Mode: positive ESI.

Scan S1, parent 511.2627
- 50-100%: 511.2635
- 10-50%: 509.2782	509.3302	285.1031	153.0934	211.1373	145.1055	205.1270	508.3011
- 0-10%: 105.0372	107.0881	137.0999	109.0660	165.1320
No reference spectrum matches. Formula: undetermined. Low-mass fragments fit 109.0660 C7H9O+. Elutes at 300 s.

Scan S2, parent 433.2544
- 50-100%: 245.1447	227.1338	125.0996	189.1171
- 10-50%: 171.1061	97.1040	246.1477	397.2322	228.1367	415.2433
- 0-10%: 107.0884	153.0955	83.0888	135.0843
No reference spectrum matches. Formula: undetermined. Mass differences fit H2O to 415.2433, 2 H2O to 397.2322. Elutes at 289 s.

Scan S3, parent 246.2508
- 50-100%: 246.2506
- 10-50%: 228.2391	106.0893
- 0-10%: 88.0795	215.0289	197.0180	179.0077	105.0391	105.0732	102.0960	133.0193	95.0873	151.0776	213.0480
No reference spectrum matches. Formula: undetermined. Elutes at 275 s.

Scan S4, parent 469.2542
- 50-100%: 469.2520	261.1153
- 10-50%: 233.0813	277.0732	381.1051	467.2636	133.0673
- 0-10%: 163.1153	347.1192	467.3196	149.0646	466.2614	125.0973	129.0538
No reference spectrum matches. Formula: undetermined. Elutes at 307 s.

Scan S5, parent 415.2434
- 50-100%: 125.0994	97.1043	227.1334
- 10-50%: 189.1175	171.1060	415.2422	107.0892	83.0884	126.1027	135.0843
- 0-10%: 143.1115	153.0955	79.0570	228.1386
Tentative composition C23H36NaO5+. This ion alone may not settle the call. Much of the strong signal is not assigned to this ion. Elutes at 293 s.

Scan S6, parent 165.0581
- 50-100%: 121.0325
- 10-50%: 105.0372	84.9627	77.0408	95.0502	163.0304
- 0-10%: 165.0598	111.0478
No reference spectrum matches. Tentative formulas, best first: C6H13O3S+, score 0.41. Mass differences fit C2H4O2 to 105.0372. Elutes at 310 s.

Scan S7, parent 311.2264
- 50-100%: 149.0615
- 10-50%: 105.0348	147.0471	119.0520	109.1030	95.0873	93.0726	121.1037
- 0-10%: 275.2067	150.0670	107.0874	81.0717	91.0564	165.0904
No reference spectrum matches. Formula: undetermined. Low-mass fragments fit 109.1030 C8H13+, 95.0873 C7H11+. Elutes at 330 s.

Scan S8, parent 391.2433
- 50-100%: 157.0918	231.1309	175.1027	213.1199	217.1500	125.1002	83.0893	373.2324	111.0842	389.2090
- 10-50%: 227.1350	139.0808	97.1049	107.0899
Tentative composition C21H36NaO5+. The call may need more than this one scan. Much of the strong signal is not assigned to this ion. Elutes at 265 s.

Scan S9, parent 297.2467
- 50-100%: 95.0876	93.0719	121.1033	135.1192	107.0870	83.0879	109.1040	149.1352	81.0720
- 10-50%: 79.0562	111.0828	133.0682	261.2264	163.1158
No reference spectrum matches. Formula: undetermined. Mass differences fit 2 H2O to 261.2264. Elutes at 331 s.

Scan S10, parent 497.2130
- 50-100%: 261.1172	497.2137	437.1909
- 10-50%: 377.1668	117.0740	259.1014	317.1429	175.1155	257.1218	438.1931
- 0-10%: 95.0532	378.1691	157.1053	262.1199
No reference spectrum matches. Formula: undetermined. Mass differences fit C2H4O2 to 437.1909. Elutes at 287 s.

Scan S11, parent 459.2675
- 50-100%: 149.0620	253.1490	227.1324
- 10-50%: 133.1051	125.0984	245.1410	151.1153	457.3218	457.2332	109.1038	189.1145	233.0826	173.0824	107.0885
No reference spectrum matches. Formula: undetermined. Elutes at 318 s.

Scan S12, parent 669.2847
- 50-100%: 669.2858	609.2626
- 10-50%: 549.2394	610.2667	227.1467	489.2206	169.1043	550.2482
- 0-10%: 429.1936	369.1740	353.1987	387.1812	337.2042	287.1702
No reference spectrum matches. Formula: undetermined. Mass differences fit C2H4O2 to 609.2626, C6H12O6 to 489.2206. Elutes at 317 s.

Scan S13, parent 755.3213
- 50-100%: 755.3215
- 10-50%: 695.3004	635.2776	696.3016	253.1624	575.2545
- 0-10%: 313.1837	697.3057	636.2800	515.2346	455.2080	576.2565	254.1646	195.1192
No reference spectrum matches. Formula: undetermined. Mass differences fit C2H4O2 to 695.3004, C6H12O6 to 575.2545. Elutes at 333 s.

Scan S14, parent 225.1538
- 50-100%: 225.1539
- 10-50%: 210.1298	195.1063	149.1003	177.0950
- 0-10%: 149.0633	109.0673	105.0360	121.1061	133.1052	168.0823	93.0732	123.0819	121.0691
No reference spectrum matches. Formula: undetermined. Elutes at 302 s.

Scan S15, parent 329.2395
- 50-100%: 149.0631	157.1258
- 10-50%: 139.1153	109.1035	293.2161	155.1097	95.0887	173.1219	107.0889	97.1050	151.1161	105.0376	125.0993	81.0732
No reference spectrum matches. Formula: undetermined. Elutes at 298 s.

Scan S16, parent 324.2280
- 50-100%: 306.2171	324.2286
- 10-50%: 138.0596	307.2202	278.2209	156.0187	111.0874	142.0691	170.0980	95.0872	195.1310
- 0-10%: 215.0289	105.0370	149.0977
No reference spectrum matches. Tentative formulas, best first: C17H30N3O3+, score 0.60. The first would be C17H29N3O3 as [M+H]+. Assuming C17H30N3O3+: peaks explained: 306.2171 C17H28N3O2+, 170.0980 C12H12N+, 149.0977 C10H13O+, 95.0872 C7H11+. Mass differences fit H2O to 306.2171. Elutes at 258 s.

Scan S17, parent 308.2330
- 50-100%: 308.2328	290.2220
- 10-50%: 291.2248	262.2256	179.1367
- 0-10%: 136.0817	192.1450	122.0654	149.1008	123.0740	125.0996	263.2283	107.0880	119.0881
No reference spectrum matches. Tentative formulas, best first: C17H30N3O2+, score 0.51. The first would be C17H29N3O2 as [M+H]+. Mass differences fit H2O to 290.2220. Elutes at 256 s.

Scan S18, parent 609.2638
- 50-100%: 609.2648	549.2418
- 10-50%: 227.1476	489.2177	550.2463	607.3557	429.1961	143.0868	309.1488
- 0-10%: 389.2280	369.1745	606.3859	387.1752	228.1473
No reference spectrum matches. Formula: undetermined. Mass differences fit C2H4O2 to 549.2418. Low-mass fragments fit 143.0868 C11H11+. Elutes at 316 s.

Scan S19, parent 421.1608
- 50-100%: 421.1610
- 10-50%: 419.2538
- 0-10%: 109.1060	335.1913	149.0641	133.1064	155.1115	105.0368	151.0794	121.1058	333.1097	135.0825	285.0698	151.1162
Tentative composition C23H26NaO6+. This ion alone may not settle the call. Elutes at 270 s.

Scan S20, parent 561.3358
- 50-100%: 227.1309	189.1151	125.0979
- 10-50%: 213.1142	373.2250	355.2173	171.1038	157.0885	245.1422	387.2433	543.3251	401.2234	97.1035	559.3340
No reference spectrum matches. Tentative formulas, best first: C34H45N2O5+, score 0.08. Mass differences fit H2O to 543.3251. Low-mass fragments fit 125.0979 C8H13O+. Elutes at 332 s.

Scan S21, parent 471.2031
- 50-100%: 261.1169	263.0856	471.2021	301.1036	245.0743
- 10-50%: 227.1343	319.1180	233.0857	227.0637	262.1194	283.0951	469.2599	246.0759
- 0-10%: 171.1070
Tentative composition C24H32NaO8+. This scan alone may not settle the call. Much of the strong signal is not assigned to this ion. Elutes at 294 s.

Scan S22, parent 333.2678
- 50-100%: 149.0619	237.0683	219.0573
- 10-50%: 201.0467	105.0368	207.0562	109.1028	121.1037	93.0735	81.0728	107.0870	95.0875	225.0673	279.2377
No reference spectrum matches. Formula: undetermined. Mass differences fit 3 H2O to 279.2377. Low-mass fragments fit 109.1028 C8H13+, 107.0870 C8H11+. Elutes at 325 s.

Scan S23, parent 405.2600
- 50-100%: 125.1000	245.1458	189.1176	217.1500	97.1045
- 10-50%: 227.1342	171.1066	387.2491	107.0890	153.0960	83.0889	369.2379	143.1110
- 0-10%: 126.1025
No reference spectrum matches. Formula: undetermined. Mass differences fit H2O to 387.2491, 2 H2O to 369.2379. Elutes at 282 s.

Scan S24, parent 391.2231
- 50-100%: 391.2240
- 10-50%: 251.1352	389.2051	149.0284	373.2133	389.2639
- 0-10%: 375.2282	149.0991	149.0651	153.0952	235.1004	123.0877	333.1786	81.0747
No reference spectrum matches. Formula: undetermined. Mass differences fit H2O to 373.2133. Elutes at 258 s.

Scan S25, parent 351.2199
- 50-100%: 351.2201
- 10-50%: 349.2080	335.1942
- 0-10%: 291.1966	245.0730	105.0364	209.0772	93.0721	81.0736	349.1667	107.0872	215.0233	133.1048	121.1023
Ion formula C20H31O5+; adduct and structure open. This scan alone may not settle the call. Elutes at 331 s.

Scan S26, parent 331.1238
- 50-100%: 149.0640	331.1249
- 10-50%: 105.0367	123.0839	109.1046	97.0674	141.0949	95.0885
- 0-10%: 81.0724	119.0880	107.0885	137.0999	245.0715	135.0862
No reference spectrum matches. Formula: undetermined. Elutes at 288 s.

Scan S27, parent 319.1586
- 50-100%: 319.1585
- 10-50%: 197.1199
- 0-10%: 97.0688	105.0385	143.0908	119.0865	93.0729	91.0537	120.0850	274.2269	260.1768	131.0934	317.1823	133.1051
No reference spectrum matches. Tentative formulas, best first: C16H23N4OS+, score 0.10. Low-mass fragments fit 119.0865 C9H11+. Elutes at 306 s.

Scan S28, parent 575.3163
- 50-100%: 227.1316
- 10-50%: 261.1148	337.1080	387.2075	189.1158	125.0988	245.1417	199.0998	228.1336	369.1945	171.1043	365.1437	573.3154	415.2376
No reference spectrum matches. Formula: undetermined. Elutes at 328 s.

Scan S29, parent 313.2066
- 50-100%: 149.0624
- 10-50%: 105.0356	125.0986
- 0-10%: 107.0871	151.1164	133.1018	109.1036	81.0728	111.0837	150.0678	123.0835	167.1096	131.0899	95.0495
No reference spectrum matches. Formula: undetermined. Low-mass fragments fit 133.1018 C10H13+, 107.0871 C8H11+. Elutes at 318 s.

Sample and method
Sample origin: Homo sapiens
Acquired on: maXis
Preparation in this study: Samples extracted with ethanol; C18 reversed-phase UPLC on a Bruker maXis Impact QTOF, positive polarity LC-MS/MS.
Method: C18 RP-UPLC maXis Impact positive mode
Material: oral cavity swab
Clinical group: healthy late preterm infant
Repository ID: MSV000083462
